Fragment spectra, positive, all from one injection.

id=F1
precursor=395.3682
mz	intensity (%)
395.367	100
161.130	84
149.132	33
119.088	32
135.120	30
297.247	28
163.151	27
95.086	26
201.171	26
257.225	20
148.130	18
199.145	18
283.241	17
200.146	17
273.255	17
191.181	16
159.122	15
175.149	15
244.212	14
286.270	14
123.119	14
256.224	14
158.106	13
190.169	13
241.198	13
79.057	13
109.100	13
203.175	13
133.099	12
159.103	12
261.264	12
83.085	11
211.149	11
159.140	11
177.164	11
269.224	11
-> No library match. Formula: undetermined. Small ions: 149.132 C11H17+, 109.100 C8H13+, 95.086 C7H11+, 83.085 C6H11+. Eluted at 9.1 min.

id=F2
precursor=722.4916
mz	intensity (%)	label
663.451	100	C42H64O4P+ (C2H5NO lost)
495.265	65	C30H40O4P+
664.459	37	C42H65O4P+•
439.201	33	C26H32O4P+
496.271	23
607.389	21	C38H56O4P+
327.080	19
551.326	17	C34H48O4P+
608.390	17
251.045	17	C12H12O4P+
328.084	12	C18H17O4P+•
383.139	11	C22H24O4P+
665.461	11
440.209	8
384.143	7
685.448	7
552.327	5
609.388	5
719.495	4
311.295	3
252.047	3
441.200	3
553.322	2
307.107	2
666.467	2
-> Tentative composition C44H69NO5P+. Estimated probability 0.58. Eluted at 9.2 min.

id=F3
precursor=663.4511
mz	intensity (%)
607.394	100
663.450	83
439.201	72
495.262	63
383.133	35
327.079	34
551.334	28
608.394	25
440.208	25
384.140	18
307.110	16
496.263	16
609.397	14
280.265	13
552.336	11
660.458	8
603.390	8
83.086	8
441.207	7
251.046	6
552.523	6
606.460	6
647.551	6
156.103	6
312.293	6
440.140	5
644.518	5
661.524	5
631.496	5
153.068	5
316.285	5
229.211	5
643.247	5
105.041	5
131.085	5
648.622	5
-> [M+H]+ of C42H63O4P, probably Tris(2,4-di-tert-butylphenyl)phosphate, CC(C)(C)c1ccc(OP(=O)(Oc2ccc(C(C)(C)C)cc2C(C)(C)C)Oc2ccc(C(C)(C)C)cc2C(C)(C)C)c(C(C)(C)C)c1. Eluted at 9.2 min.

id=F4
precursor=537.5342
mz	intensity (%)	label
282.279	100	C18H36NO+
299.305	32	C18H39N2O+
537.534	28	C34H69N2O2+ precursor
281.293	23	C18H37N2+
283.282	16
300.311	5
311.319	2
310.313	2
-> [M+H]+ of C34H68N2O2; a weak lead is N-[2-(hexadecanoylamino)ethyl]hexadecanamide, CCCCCCCCCCCCCCCC(=O)NCCNC(=O)CCCCCCCCCCCCCCC or something close to it. Likely class: Fatty Acyls. Estimated probability 0.66. Eluted at 9.3 min.
Ranked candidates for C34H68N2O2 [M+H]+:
66% N-[2-(hexadecanoylamino)ethyl]hexadecanamide, CCCCCCCCCCCCCCCC(=O)NCCNC(=O)CCCCCCCCCCCCCCC
34% none of these

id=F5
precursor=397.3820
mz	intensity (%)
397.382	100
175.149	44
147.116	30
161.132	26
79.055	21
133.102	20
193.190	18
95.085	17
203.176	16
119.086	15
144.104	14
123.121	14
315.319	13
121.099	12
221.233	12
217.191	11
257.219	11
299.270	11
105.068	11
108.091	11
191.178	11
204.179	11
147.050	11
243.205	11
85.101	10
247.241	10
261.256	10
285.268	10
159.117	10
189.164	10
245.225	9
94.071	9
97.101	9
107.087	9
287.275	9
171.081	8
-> Tentative composition C29H49+. Eluted at 9.6 min.

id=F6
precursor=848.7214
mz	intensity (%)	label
283.263	100	C18H35O2+
311.294	90	C20H39O2+
848.718	43	C48H98NO10+ precursor
284.267	20
312.297	18
-> [M+NH4]+ of C48H94O10; a weak lead is CCCCCCCCCCCCCCCCCC(=O)OCCOCCOCCOCCOCCOCCOCCOC(=O)CCCCCCCCCCCCCCC or something close to it. Likely class: Glycerolipids. Estimated probability 0.53. Eluted at 10.0 min.
Ranked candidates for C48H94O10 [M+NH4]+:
44% CCCCCCCCCCCCCCCCCC(=O)OCCOCCOCCOCCOCCOCCOCCOC(=O)CCCCCCCCCCCCCCC
56% none of these

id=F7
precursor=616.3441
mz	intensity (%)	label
286.068	100	C8H17NO8P+
243.028	13	C13H7O5+
225.017	11
616.337	11
207.002	10
287.070	8
598.322	7
86.060	6	C4H8NO+
184.033	4
244.030	3
313.276	3
269.058	3
87.043	3
152.064	2
-> Likely formula C27H54NO12P ([M+H]+, ion C27H55NO12P+). This scan alone may not settle the call. Estimated probability 0.74. Eluted at 10.0 min.

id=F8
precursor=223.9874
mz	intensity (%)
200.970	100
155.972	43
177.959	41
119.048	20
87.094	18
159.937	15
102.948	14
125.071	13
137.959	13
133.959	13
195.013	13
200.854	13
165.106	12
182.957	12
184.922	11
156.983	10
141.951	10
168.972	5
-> Likely inorganic or metal-containing ion. Estimated probability 0.65. Eluted at 10.1 min.

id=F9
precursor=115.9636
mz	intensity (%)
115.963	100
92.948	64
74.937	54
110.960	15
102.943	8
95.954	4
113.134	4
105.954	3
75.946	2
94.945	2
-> Likely inorganic or metal-containing ion. Estimated probability 0.80. Eluted at 10.2 min.

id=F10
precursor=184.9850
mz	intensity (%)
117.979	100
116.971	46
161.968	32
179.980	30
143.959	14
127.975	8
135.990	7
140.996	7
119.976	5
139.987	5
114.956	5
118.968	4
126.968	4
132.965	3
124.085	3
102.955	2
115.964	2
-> Likely inorganic or metal-containing ion. Estimated probability 0.80. Eluted at 10.2 min.

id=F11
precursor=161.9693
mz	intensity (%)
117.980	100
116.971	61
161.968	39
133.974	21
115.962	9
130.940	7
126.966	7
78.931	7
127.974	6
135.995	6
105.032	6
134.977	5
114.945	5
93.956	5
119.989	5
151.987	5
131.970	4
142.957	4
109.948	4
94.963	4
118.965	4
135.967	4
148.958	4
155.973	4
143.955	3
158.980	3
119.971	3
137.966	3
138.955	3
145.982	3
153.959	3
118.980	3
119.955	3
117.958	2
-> Likely inorganic or metal-containing ion. Estimated probability 0.80. Eluted at 10.2 min.

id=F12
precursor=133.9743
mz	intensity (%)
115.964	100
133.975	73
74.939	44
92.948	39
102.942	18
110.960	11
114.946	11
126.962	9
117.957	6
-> Likely inorganic or metal-containing ion. Estimated probability 0.80. Eluted at 10.2 min.

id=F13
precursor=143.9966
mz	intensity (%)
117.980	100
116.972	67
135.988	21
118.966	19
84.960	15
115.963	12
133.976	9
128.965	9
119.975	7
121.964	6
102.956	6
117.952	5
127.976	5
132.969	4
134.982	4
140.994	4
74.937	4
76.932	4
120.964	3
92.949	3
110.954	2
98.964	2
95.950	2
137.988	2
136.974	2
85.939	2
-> Likely inorganic or metal-containing ion. Estimated probability 0.80. Eluted at 10.2 min.

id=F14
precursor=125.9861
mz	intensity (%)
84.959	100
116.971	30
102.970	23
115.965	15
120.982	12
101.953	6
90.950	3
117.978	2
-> Likely inorganic or metal-containing ion. Estimated probability 0.80. Eluted at 10.2 min.

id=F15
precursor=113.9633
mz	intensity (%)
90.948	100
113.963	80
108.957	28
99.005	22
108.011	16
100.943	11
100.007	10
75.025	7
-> Likely inorganic or metal-containing ion. Estimated probability 0.80. Eluted at 10.3 min.

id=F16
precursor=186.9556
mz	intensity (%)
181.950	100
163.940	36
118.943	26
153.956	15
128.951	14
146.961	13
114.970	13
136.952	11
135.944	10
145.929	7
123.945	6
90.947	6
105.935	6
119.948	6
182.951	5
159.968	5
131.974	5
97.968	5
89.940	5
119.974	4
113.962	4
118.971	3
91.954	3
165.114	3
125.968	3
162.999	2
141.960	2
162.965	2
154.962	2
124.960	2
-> Likely inorganic or metal-containing ion. Estimated probability 0.80. Eluted at 10.3 min.

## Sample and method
Sample origin: Homo sapiens
Acquired on: maXis
Extract: 90% ethanol-water
Material: feces (swab extract)
Data set: AMG Veg 500 09222016
Accession: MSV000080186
